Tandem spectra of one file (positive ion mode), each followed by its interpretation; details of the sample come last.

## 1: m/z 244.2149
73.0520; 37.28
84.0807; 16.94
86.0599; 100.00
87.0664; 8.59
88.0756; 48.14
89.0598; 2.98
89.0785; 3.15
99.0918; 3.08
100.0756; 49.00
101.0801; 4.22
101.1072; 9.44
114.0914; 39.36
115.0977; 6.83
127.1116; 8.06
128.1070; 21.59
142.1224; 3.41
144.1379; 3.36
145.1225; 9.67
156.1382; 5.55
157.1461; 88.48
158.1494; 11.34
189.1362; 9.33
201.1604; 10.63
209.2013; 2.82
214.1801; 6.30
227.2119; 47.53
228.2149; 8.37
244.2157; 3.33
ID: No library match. No confident formula. Low-mass fragments fit 101.1072 C5H13N2+. Elutes at 9.5 min.

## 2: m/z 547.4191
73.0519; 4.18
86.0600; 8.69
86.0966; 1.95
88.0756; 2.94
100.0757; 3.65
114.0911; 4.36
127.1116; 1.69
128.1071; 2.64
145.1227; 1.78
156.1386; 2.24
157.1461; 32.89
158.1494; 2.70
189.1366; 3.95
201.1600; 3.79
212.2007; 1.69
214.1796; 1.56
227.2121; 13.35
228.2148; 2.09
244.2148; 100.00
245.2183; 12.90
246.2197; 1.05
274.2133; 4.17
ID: Best ion formula, uncertain: C26H55N6O6+. Elutes at 9.5 min.
Assigned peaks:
  86.0600 C4H8NO+
  114.0911 C6H12NO+
  227.2121 C13H27N2O+
Possible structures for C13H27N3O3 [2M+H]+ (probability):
  Fragin, CCCCCCCC(=O)NCC(C(C)C)[N+]([O-])=NO, p=30%
  something else, p=70%

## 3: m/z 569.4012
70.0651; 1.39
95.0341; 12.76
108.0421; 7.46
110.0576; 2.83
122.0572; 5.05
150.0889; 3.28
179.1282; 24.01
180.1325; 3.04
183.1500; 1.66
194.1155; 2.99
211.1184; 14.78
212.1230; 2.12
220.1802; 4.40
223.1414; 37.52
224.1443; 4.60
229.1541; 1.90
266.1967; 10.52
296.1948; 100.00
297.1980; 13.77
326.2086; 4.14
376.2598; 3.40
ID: Best ion formula, uncertain: C26H54N6NaO6+. Elutes at 9.5 min.
Assigned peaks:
  95.0341 C2H7O4+
  108.0421 C4H7NNaO+
  122.0572 C5H9NNaO+
  220.1802 C13H22N3+
  223.1414 C10H20N2NaO2+
  296.1948 C13H27N3NaO3+

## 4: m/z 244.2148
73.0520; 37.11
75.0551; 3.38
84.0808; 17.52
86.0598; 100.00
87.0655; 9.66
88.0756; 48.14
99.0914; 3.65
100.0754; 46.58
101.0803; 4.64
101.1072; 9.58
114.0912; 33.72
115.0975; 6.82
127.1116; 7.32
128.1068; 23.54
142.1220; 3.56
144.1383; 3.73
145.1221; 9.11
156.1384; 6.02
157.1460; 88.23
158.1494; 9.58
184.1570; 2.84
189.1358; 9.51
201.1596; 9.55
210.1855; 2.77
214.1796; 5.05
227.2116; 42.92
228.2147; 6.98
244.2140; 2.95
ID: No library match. No confident formula. Low-mass fragments fit 101.1072 C5H13N2+. Elutes at 9.6 min.

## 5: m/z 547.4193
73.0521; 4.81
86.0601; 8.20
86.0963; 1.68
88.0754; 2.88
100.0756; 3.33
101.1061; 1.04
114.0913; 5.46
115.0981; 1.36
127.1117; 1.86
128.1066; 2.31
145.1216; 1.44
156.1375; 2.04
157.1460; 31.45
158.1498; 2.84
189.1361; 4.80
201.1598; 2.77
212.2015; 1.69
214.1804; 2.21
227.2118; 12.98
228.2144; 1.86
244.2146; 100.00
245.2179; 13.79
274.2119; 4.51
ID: Best ion formula, uncertain: C26H55N6O6+. Elutes at 9.6 min.
Assigned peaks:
  86.0601 C4H8NO+
  114.0913 C6H12NO+
  227.2118 C13H27N2O+
  274.2119 C13H28N3O3+
Possible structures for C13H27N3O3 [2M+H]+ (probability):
  Fragin, CCCCCCCC(=O)NCC(C(C)C)[N+]([O-])=NO, p=30%
  something else, p=70%

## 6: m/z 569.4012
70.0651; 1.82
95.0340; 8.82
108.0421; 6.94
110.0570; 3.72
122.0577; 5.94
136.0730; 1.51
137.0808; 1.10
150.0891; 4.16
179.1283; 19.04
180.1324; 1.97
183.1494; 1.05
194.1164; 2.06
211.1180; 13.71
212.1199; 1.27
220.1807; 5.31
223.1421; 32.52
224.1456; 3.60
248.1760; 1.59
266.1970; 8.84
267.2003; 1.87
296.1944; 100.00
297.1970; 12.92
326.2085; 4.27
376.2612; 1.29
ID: Best ion formula, uncertain: C26H54N6NaO6+. Elutes at 9.6 min.
Assigned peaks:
  95.0340 C2H7O4+
  108.0421 C4H7NNaO+
  122.0577 C5H9NNaO+
  150.0891 C7H13NNaO+
  220.1807 C13H22N3+
  223.1421 C10H20N2NaO2+
  266.1970 C13H24N5O+
  296.1944 C13H27N3NaO3+

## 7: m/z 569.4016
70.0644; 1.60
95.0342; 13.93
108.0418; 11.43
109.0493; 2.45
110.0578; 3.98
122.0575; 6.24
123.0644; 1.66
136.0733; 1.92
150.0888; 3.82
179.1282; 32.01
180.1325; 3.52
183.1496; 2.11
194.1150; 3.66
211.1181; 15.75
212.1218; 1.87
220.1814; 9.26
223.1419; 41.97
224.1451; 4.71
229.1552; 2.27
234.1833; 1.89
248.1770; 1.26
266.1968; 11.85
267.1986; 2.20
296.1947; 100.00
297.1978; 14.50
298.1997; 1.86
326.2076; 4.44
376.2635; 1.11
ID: Best ion formula, uncertain: C26H54N6NaO6+. Elutes at 9.6 min.
Assigned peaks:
  108.0418 C4H7NNaO+
  122.0575 C5H9NNaO+
  220.1814 C13H22N3+
  223.1419 C10H20N2NaO2+
  296.1947 C13H27N3NaO3+
  326.2076 C16H28N3O4+

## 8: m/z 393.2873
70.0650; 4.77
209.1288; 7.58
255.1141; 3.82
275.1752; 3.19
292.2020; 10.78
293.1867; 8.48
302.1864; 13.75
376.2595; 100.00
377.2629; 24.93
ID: [M+NH4]+ of C21H33N3O3; best candidate, uncertain: CC(C)(C)C(=O)Nc1cc(NC(=O)C(C)(C)C)cc(NC(=O)C(C)(C)C)c1. Class: Benzene and substituted derivatives. Elutes at 9.6 min.
Assigned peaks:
  70.0650 C4H8N+
  209.1288 C11H17N2O2+
  292.2020 C16H26N3O2+
  302.1864 C19H26O3+•
  376.2595 C21H34N3O3+ (NH3 lost)
Possible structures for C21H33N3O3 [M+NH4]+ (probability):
  CC(C)(C)C(=O)Nc1cc(NC(=O)C(C)(C)C)cc(NC(=O)C(C)(C)C)c1, p=51%
  N-[3,5-bis(2-methylbutanoylamino)phenyl]-2-methylbutanamide, CCC(C)C(=O)Nc1cc(NC(=O)C(C)CC)cc(NC(=O)C(C)CC)c1, p=5%
  something else, p=44%

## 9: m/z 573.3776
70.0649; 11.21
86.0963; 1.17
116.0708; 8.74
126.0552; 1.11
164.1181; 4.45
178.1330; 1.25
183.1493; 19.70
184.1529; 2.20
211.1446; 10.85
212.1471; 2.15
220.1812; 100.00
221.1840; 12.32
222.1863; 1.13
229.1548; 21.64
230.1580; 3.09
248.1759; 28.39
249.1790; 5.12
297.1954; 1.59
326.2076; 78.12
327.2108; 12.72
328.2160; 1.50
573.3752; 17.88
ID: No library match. No confident formula. Low-mass fragments fit 116.0708 C5H10NO2+, 70.0649 C4H8N+. Elutes at 9.6 min.

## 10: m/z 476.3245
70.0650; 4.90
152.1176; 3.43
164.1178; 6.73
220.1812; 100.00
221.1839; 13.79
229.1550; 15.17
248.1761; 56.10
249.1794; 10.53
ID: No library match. Tentative formulas, best first: C25H42N5O4+ (score 0.08, explains 100%). Low-mass fragments fit 164.1178 C9H14N3+. Elutes at 9.7 min.

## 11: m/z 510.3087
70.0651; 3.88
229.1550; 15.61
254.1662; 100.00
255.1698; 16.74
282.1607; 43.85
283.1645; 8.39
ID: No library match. No confident formula. Elutes at 9.7 min.

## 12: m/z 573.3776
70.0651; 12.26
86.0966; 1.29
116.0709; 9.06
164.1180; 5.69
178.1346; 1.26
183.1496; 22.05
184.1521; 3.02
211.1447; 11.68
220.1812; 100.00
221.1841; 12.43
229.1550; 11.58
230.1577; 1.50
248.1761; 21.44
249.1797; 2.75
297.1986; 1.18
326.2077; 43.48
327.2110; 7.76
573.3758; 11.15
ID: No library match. No confident formula. Low-mass fragments fit 164.1180 C9H14N3+, 116.0709 C5H10NO2+, 70.0651 C4H8N+. Elutes at 9.7 min.

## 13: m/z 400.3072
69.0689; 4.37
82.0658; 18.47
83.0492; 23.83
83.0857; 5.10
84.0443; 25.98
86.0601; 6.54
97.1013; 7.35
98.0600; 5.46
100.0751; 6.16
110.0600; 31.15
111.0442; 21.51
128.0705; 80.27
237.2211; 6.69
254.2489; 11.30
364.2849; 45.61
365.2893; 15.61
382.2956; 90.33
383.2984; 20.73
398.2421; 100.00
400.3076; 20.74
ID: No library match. No confident formula. Neutral losses: H2O to 382.2956, 2 H2O to 364.2849, C6H10O4 to 254.2489. Low-mass fragments fit 128.0705 C6H10NO2+, 111.0442 C6H7O2+, 110.0600 C6H8NO+, 98.0600 C5H8NO+, 97.1013 C7H13+, 86.0601 C4H8NO+, 84.0443 C4H6NO+, 83.0857 C6H11+, 83.0492 C5H7O+. Possible markers: 84.0443 (glutamate or glutamine fragment). Elutes at 9.7 min.

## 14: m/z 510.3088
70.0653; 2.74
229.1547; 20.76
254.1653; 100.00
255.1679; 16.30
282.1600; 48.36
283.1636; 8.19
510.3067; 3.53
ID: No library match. No confident formula. Elutes at 9.7 min.

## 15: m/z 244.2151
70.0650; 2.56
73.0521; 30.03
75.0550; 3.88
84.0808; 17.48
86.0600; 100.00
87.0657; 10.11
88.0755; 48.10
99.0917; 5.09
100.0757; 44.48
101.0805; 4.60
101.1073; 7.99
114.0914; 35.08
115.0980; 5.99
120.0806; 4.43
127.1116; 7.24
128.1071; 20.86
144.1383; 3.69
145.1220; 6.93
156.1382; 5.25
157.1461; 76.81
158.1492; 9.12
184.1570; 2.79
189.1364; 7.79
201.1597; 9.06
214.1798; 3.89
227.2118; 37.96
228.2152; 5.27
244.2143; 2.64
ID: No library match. No confident formula. Low-mass fragments fit 115.0980 C4H11N4+, 101.1073 C5H13N2+, 99.0917 C5H11N2+. Elutes at 9.7 min.

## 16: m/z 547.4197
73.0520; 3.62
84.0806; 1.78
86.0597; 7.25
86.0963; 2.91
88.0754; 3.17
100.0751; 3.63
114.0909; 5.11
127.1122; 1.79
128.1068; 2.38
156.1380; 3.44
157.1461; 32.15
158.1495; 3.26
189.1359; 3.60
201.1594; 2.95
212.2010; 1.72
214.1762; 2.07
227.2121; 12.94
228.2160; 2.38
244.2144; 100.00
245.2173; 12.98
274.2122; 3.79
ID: Best ion formula, uncertain: C26H55N6O6+. Elutes at 9.7 min.
Assigned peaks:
  86.0597 C4H8NO+
  114.0909 C6H12NO+
  227.2121 C13H27N2O+
Possible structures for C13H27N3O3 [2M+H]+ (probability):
  Fragin, CCCCCCCC(=O)NCC(C(C)C)[N+]([O-])=NO, p=30%
  something else, p=70%

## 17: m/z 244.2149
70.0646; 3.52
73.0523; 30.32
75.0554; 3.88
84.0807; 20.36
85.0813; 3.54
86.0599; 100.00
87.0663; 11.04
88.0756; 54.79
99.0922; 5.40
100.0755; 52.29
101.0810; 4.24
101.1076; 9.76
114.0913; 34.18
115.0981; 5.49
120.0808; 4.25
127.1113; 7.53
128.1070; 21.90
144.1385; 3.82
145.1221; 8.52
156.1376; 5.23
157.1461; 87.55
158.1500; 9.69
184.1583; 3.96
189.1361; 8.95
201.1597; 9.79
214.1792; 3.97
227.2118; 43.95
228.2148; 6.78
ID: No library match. No confident formula. Low-mass fragments fit 115.0981 C4H11N4+, 101.1076 C5H13N2+. Elutes at 9.8 min.

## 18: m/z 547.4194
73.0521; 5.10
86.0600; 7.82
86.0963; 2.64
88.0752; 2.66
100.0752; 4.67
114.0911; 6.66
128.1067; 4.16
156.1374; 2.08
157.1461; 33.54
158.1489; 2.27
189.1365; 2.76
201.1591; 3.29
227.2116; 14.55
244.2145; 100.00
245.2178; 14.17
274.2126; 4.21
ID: Best ion formula, uncertain: C26H55N6O6+. Elutes at 9.8 min.
Assigned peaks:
  86.0600 C4H8NO+
  100.0752 C5H10NO+
  114.0911 C6H12NO+
  128.1067 C7H14NO+
  227.2116 C13H27N2O+
  274.2126 C13H28N3O3+
Possible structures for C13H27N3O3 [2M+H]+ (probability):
  Fragin, CCCCCCCC(=O)NCC(C(C)C)[N+]([O-])=NO, p=30%
  something else, p=70%

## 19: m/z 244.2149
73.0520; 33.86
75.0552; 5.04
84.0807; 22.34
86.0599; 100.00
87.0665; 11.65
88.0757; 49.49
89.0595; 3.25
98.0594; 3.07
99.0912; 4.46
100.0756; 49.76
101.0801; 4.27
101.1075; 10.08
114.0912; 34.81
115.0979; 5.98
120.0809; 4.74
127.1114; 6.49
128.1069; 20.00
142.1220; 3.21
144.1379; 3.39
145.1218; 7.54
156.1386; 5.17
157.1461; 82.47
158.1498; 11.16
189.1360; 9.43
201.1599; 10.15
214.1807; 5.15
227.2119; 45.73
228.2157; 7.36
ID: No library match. No confident formula. Low-mass fragments fit 115.0979 C4H11N4+, 101.1075 C5H13N2+, 75.0552 C2H7N2O+. Elutes at 9.8 min.

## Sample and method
Sample origin: Burkholderia
Instrument: impact
Preparation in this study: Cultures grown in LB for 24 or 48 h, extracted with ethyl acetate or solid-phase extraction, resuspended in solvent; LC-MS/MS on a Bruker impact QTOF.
This injection: medium: LB; genotype: wild type; extract: solid-phase extraction; strain: Burkholderia cenocepacia K56-2
Dataset: Burkholderia trimethoprim LB
Repository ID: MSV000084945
